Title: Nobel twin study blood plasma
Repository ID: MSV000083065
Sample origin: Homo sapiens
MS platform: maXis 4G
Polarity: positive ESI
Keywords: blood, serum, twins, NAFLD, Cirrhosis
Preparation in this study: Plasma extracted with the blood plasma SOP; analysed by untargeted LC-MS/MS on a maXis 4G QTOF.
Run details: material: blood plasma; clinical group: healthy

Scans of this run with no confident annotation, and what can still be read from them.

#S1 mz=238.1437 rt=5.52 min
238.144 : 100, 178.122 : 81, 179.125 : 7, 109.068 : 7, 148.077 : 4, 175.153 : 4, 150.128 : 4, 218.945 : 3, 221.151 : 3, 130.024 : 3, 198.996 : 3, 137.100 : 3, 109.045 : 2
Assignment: C13H20NO3+; most likely C13H19NO3 as [M+H]+. No structure assigned. This scan alone may not settle the call.
Fragment ions: 150.128 C10H16N+ (C3H4O3 lost); 178.122 C11H16NO+ (C2H4O2 lost); 238.144 C13H20NO3+ precursor

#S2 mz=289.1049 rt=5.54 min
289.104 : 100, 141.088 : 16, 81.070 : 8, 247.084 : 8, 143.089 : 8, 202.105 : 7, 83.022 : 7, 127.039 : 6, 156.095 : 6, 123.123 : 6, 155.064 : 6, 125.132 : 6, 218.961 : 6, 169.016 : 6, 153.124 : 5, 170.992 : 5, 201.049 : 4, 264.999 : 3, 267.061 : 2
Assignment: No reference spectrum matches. No confident formula. Small ions: 127.039 C6H7O3+.

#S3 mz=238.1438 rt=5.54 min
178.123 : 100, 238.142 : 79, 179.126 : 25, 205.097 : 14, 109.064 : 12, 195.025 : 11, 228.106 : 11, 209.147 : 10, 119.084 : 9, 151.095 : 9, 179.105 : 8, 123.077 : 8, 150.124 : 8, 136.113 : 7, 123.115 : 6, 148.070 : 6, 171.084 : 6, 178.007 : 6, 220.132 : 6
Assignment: Ion formula C13H20NO3+; adduct and structure open. This scan alone may not settle the call.

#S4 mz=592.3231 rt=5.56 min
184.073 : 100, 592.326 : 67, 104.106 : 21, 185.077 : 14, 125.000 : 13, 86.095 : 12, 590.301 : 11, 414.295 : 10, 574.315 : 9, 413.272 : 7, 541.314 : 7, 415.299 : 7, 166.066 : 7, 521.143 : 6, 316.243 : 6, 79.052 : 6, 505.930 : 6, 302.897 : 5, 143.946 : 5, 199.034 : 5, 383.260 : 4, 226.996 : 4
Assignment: Best ion formula, uncertain: C28H51NO10P+.
Fragment ions: 104.106 C5H14NO+; 125.000 C2H6O4P+; 592.326 C28H51NO10P+ precursor
Ranked candidates for C28H50NO10P [M+H]+: 2-(prostaglandin H2)-glycero-3-phosphocholine, CCCCCC(O)C=CC1C2CC(OO2)C1CC=CCCCC(=O)OC(CO)COP(=O)([O-])OCC[N+](C)(C)C, p=0.39; 2-(prostaglandin E2)-glycero-3-phosphocholine, CCCCCC(O)C=CC1C(O)CC(=O)C1CC=CCCCC(=O)OC(CO)COP(=O)([O-])OCC[N+](C)(C)C, p=0.16; something else, p=0.45

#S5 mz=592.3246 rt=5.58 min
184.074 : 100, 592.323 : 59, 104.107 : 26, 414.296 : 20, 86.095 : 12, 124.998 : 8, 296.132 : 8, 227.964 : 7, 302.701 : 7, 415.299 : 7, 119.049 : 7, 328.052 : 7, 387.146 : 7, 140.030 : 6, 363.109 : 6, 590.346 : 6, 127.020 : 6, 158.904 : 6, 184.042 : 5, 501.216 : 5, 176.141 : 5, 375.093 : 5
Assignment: Best ion formula, uncertain: C28H51NO10P+.
Fragment ions: 104.107 C5H14NO+; 119.049 C8H7O+; 414.296 C19H45NO6P+; 592.323 C28H51NO10P+ precursor
Ranked candidates for C28H50NO10P [M+H]+: 2-(prostaglandin H2)-glycero-3-phosphocholine, CCCCCC(O)C=CC1C2CC(OO2)C1CC=CCCCC(=O)OC(CO)COP(=O)([O-])OCC[N+](C)(C)C, p=0.39; 2-(prostaglandin E2)-glycero-3-phosphocholine, CCCCCC(O)C=CC1C(O)CC(=O)C1CC=CCCCC(=O)OC(CO)COP(=O)([O-])OCC[N+](C)(C)C, p=0.21; something else, p=0.40

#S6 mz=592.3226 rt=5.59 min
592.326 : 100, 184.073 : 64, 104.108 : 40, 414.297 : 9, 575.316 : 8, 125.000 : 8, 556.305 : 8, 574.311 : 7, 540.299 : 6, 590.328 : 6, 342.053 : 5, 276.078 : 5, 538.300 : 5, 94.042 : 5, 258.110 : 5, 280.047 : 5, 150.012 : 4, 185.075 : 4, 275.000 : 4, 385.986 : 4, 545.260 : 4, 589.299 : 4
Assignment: C28H51NO10P+; most likely C28H50NO10P as [M+H]+. No structure assigned. This scan alone may not settle the call.
Fragment ions: 104.108 C5H14NO+; 125.000 C2H6O4P+; 258.110 C8H21NO6P+; 276.078 C14H15NO3P+; 414.297 C19H45NO6P+; 574.311 C28H49NO9P+ (H2O lost); 592.326 C28H51NO10P+ precursor
Ranked candidates for C28H50NO10P [M+H]+: 2-(prostaglandin H2)-glycero-3-phosphocholine, CCCCCC(O)C=CC1C2CC(OO2)C1CC=CCCCC(=O)OC(CO)COP(=O)([O-])OCC[N+](C)(C)C, p=0.31; 2-(prostaglandin E2)-glycero-3-phosphocholine, CCCCCC(O)C=CC1C(O)CC(=O)C1CC=CCCCC(=O)OC(CO)COP(=O)([O-])OCC[N+](C)(C)C, p=0.28; something else, p=0.41

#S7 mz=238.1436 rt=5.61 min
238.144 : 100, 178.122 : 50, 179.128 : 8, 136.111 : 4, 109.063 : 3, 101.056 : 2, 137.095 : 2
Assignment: C13H20NO3+; most likely C13H19NO3 as [M+H]+. No structure assigned. This scan alone may not settle the call.
Fragment ions: 136.111 C9H14N+; 178.122 C11H16NO+ (C2H4O2 lost); 238.144 C13H20NO3+ precursor

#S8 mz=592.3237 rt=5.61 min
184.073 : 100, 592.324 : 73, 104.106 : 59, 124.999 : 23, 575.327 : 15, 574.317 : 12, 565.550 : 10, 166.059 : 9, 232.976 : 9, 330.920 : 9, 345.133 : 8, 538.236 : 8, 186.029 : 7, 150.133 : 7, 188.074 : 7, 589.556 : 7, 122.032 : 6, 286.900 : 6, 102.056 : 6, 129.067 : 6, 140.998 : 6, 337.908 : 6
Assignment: C28H51NO10P+; most likely C28H50NO10P as [M+H]+. No structure assigned.
Fragment ions: 102.056 C4H8NO2+; 124.999 C2H6O4P+; 592.324 C28H51NO10P+ precursor
Ranked candidates for C28H50NO10P [M+H]+: 2-(prostaglandin H2)-glycero-3-phosphocholine, CCCCCC(O)C=CC1C2CC(OO2)C1CC=CCCCC(=O)OC(CO)COP(=O)([O-])OCC[N+](C)(C)C, p=0.39; 2-(prostaglandin E2)-glycero-3-phosphocholine, CCCCCC(O)C=CC1C(O)CC(=O)C1CC=CCCCC(=O)OC(CO)COP(=O)([O-])OCC[N+](C)(C)C, p=0.32; something else, p=0.29

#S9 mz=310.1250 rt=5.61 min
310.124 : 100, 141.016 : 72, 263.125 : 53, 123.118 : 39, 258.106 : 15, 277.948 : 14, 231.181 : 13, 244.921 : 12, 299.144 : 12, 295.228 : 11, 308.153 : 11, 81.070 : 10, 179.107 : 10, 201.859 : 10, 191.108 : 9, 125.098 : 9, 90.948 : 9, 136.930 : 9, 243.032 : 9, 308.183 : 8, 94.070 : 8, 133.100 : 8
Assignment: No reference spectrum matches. No confident formula. Small ions: 133.100 C10H13+, 81.070 C6H9+.

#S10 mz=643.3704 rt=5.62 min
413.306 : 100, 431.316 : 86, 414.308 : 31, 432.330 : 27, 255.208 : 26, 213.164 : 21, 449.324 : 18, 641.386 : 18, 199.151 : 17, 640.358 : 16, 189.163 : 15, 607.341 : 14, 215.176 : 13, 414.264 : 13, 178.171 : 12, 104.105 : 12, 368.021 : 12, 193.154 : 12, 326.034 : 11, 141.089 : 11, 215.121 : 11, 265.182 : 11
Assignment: Best ion formula, uncertain: C33H55O12+. This scan alone may not settle the call.

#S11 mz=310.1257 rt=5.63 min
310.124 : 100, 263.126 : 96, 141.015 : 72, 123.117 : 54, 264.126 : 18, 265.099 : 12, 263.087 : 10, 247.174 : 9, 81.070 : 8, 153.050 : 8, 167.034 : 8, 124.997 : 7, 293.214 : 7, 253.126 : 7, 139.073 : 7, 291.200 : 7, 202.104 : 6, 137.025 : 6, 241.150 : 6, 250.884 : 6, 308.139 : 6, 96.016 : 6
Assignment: Best ion formula, uncertain: C13H21NNaO6+.
Fragment ions: 81.070 C6H9+; 123.117 C9H15+; 139.073 C6H12NaO2+; 141.015 C4H6NaO4+; 167.034 C8H7O4+; 202.104 C7H17NNaO4+; 263.087 C12H16NaO5+ (CH5NO lost); 310.124 C13H21NNaO6+ precursor

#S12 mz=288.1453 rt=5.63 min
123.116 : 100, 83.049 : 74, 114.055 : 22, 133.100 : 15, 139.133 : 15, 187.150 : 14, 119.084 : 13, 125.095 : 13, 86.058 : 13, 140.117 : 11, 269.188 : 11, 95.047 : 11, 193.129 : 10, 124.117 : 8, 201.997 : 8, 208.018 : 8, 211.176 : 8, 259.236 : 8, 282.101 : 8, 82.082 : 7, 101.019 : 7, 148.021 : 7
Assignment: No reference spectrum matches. No confident formula. Small ions: 123.116 C9H15+, 114.055 C5H8NO2+, 83.049 C5H7O+.

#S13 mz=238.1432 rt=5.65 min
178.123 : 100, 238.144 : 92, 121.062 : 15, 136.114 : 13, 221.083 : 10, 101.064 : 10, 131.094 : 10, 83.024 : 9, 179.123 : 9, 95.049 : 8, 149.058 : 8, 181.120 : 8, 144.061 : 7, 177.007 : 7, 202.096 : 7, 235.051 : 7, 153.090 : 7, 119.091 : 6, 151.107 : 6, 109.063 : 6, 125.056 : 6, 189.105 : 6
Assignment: Best ion formula, uncertain: C13H20NO3+.
Fragment ions: 95.049 C6H7O+; 153.090 C9H13O2+ (C4H7NO lost); 178.123 C11H16NO+ (C2H4O2 lost); 238.144 C13H20NO3+ precursor

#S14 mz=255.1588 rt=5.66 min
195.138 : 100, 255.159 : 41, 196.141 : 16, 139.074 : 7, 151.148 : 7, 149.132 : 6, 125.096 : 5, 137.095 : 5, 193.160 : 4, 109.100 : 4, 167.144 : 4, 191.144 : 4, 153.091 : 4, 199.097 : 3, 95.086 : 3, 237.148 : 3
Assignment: C14H23O4+; most likely C14H22O4 as [M+H]+. No structure assigned.
Fragment ions: 109.100 C8H13+; 125.096 C8H13O+; 137.095 C9H13O+; 139.074 C8H11O2+; 149.132 C11H17+; 151.148 C11H19+; 195.138 C12H19O2+ (C2H4O2 lost); 255.159 C14H23O4+ precursor

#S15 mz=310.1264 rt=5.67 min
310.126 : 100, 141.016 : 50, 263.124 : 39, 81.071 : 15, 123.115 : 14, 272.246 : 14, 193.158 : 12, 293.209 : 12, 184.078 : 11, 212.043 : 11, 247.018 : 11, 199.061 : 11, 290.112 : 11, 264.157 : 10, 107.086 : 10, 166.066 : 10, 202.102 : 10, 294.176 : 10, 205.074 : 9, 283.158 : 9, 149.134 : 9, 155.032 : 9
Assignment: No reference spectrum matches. No confident formula. Small ions: 107.086 C8H11+.

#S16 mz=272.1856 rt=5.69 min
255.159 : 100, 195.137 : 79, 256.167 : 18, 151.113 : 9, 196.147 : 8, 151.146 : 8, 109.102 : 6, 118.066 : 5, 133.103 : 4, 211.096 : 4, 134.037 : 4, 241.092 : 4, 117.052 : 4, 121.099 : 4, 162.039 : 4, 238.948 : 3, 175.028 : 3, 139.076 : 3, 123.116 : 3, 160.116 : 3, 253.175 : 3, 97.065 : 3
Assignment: Best ion formula, uncertain: C14H26NO4+. This ion alone may not settle the call.
Fragment ions: 109.102 C8H13+; 195.137 C12H19O2+ (C2H7NO2 lost); 255.159 C14H23O4+ (NH3 lost)

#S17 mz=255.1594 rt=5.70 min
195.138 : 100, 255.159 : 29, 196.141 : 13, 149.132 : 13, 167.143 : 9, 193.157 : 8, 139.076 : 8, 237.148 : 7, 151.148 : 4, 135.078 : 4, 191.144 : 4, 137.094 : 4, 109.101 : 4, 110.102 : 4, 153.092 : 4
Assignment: C14H23O4+; most likely C14H22O4 as [M+H]+. No structure assigned.
Fragment ions: 139.076 C8H11O2+; 149.132 C11H17+; 151.148 C11H19+; 167.143 C11H19O+ (C3H4O3 lost); 193.157 C13H21O+ (CH2O3 lost); 195.138 C12H19O2+ (C2H4O2 lost); 237.148 C14H21O3+ (H2O lost); 255.159 C14H23O4+ precursor

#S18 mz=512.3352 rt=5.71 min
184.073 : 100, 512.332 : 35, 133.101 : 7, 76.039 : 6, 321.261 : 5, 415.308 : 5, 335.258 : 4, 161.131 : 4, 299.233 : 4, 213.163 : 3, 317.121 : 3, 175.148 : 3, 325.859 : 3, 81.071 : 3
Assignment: C24H51NO8P+; most likely C24H50NO8P as [M+H]+. No structure assigned. This scan alone may not settle the call.
Fragment ions: 76.039 C2H6NO2+; 133.101 C10H13+; 512.332 C24H51NO8P+ precursor

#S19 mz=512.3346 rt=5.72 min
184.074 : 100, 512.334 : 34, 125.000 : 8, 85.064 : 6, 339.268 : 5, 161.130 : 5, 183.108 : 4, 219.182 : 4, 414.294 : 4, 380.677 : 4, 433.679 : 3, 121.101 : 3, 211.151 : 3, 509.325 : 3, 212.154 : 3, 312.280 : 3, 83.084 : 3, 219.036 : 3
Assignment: C24H51NO8P+; most likely C24H50NO8P as [M+H]+. No structure assigned.
Fragment ions: 85.064 C5H9O+; 125.000 C2H6O4P+; 512.334 C24H51NO8P+ precursor

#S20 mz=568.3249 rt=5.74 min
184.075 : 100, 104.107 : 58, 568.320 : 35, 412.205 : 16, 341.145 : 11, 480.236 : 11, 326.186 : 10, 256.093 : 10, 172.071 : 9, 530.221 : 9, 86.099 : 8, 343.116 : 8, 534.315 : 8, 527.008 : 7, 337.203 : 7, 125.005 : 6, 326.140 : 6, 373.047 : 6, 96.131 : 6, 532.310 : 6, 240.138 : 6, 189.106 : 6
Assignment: Tentatively the lipid PC 18:1;O2 (C26H50NO10P, [M+H]+). This scan alone may not settle the call.
Fragment ions: 104.107 C5H14NO+; 240.138 C16H18NO+; 256.093 C8H19NO6P+; 480.236 C21H39NO9P+ (C5H12O lost); 568.320 C26H51NO10P+ precursor

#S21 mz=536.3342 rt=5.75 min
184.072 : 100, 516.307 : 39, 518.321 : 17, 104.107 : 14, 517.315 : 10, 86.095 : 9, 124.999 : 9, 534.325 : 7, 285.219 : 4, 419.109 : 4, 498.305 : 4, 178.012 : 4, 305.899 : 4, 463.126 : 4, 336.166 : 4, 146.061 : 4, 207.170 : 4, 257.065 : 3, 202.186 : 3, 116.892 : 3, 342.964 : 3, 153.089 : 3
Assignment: C26H51NO8P+; most likely C26H50NO8P as [M+H]+. No structure assigned. Class: Glycerophospholipids.
Fragment ions: 104.107 C5H14NO+; 124.999 C2H6O4P+; 517.315 C26H48NO7P+•

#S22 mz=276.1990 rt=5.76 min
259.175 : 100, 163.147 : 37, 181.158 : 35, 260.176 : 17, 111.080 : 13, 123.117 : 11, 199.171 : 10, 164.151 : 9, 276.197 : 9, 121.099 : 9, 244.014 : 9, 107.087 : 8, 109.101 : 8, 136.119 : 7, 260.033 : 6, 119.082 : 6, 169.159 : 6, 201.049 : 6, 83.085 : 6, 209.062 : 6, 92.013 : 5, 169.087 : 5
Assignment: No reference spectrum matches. No confident formula. Small ions: 169.159 C11H21O+, 83.085 C6H11+.
